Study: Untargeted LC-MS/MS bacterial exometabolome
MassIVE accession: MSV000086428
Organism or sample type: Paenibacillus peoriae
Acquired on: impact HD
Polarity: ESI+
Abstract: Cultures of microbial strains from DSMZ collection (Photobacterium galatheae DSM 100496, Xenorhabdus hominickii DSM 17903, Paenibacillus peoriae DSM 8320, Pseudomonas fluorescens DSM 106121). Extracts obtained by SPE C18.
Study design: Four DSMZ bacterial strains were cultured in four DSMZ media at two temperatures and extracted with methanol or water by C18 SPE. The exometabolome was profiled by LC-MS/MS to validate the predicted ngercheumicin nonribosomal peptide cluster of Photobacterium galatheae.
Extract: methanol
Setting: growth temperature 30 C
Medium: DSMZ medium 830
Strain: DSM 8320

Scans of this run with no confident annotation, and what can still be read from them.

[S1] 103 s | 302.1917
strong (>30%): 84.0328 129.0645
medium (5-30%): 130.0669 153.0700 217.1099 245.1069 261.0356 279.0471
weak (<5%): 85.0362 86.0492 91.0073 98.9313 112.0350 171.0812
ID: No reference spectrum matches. Tentative formulas, best first: C14H28N3O2S+, score 0.16.

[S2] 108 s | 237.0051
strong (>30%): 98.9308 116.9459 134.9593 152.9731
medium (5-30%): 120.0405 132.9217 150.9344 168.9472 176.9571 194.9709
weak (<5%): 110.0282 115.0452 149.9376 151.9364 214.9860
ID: Likely inorganic or metal-containing ion. Confidence 0.80.

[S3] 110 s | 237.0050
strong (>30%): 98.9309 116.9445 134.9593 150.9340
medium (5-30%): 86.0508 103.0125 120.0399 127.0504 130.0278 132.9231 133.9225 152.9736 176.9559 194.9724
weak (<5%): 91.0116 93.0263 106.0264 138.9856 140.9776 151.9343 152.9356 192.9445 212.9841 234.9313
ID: Likely inorganic or metal-containing ion. Confidence 0.80.
